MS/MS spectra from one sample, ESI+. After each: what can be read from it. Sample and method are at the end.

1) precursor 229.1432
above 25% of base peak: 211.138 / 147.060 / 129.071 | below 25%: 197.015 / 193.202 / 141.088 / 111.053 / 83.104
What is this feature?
Ion formula C12H21O4+; adduct and structure open. A better scan would help confirm this. Some main peaks are unassigned, so the spectrum may be mixed. Eluted at 1.2 min.

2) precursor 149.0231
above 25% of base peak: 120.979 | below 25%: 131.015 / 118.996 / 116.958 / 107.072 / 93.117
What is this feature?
Likely inorganic or metal-containing ion. A better scan would help confirm this. Estimated probability 0.64. Eluted at 1.2 min.

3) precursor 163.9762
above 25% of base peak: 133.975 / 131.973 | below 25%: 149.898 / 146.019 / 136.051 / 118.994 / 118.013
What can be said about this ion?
Likely inorganic or metal-containing ion. A better scan would help confirm this. Estimated probability 0.78. Eluted at 1.2 min.

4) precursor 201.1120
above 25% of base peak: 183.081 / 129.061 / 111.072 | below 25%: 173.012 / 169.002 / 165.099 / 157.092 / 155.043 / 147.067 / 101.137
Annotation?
Tentative composition C10H17O4+. A better scan would help confirm this. Some main peaks are unassigned, so the spectrum may be mixed. Eluted at 1.2 min.

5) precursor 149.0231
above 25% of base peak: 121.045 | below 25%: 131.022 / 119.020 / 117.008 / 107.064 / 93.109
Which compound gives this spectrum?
Tentative composition C8H5O3+. A better scan would help confirm this. Some main peaks are unassigned, so the spectrum may be mixed. Eluted at 1.1 min.

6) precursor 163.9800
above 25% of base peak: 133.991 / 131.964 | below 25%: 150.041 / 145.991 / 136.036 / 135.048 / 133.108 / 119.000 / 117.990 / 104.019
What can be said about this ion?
Likely inorganic or metal-containing ion. A better scan would help confirm this. Estimated probability 0.78. Eluted at 1.2 min.

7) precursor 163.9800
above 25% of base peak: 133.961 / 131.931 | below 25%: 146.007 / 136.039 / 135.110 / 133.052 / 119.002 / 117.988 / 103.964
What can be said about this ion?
Likely inorganic or metal-containing ion. A better scan would help confirm this. Estimated probability 0.78. Eluted at 1.1 min.

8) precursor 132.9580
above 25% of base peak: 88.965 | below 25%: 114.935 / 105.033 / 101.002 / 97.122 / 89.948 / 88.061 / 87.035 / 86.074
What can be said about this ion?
Likely inorganic or metal-containing ion. A better scan would help confirm this. Estimated probability 0.75. Eluted at 1.2 min.

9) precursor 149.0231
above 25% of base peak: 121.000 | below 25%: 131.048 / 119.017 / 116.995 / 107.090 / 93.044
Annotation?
Tentative composition C8H5O3+. A better scan would help confirm this. Some main peaks are unassigned, so the spectrum may be mixed. Eluted at 1.2 min.

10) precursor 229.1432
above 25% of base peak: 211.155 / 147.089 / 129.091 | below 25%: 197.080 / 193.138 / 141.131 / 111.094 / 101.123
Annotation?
Tentative composition C12H21O4+. A better scan would help confirm this. Some main peaks are unassigned, so the spectrum may be mixed. Eluted at 1.1 min.

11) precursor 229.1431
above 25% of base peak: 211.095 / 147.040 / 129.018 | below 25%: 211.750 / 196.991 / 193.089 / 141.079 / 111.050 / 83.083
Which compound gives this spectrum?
Tentative composition C12H21O4+. A better scan would help confirm this. Some main peaks are unassigned, so the spectrum may be mixed. Eluted at 1.2 min.

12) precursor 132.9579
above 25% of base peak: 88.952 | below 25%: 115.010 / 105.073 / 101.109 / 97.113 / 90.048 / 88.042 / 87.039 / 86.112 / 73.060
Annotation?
Likely inorganic or metal-containing ion. A better scan would help confirm this. Estimated probability 0.73. Eluted at 1.2 min.

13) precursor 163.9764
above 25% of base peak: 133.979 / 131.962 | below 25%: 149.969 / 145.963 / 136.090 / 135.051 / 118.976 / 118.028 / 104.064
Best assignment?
Likely inorganic or metal-containing ion. Estimated probability 0.65. Eluted at 1.1 min.

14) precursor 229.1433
above 25% of base peak: 211.135 [C12H19O3+] / 147.066 [C6H11O4+] / 129.082 | below 25%: 197.008 / 193.128 / 183.010 / 141.087 / 111.086 / 88.096 / 83.097
Identity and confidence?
Tentative composition C12H21O4+. A better scan would help confirm this. Estimated probability 0.86. Eluted at 1.1 min.

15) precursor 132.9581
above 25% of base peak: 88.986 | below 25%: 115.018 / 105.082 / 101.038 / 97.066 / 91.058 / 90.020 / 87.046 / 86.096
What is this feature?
Likely inorganic or metal-containing ion. A better scan would help confirm this. Estimated probability 0.75. Eluted at 1.1 min.

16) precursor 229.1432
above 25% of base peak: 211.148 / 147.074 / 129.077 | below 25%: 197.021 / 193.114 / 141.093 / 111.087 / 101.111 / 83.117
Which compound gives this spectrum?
Tentative composition C12H21O4+. A better scan would help confirm this. Some main peaks are unassigned, so the spectrum may be mixed. Eluted at 1.2 min.

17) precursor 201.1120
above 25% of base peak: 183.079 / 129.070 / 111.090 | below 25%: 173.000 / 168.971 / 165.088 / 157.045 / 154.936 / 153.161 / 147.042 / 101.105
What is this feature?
Tentative composition C10H17O4+. A better scan would help confirm this. Some main peaks are unassigned, so the spectrum may be mixed. Eluted at 1.1 min.

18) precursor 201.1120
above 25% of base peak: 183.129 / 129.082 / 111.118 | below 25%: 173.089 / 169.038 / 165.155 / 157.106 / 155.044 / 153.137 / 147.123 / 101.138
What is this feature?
Tentative composition C10H17O4+. A better scan would help confirm this. Some main peaks are unassigned, so the spectrum may be mixed. Eluted at 1.2 min.

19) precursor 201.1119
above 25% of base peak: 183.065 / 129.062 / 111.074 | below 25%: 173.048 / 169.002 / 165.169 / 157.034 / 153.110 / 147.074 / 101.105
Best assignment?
Tentative composition C10H17O4+. A better scan would help confirm this. Some main peaks are unassigned, so the spectrum may be mixed. Eluted at 1.2 min.

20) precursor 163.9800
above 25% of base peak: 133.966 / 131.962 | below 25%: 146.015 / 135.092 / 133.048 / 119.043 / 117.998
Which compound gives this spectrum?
Likely inorganic or metal-containing ion. A better scan would help confirm this. Estimated probability 0.78. Eluted at 1.2 min.

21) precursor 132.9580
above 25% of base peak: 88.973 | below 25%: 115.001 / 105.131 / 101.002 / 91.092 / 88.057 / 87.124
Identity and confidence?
Likely inorganic or metal-containing ion. A better scan would help confirm this. Estimated probability 0.78. Eluted at 1.2 min.

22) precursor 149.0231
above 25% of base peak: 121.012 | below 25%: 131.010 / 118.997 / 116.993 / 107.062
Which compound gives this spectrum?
Tentative composition C8H5O3+. A better scan would help confirm this. Some main peaks are unassigned, so the spectrum may be mixed. Eluted at 1.2 min.

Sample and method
Organism or sample type: Homo sapiens
MS platform: LTQ Orbitrap Velos (Thermo Scientific)
Preparation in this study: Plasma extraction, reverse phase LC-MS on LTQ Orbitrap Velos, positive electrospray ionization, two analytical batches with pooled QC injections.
Material: maternal plasma
Project: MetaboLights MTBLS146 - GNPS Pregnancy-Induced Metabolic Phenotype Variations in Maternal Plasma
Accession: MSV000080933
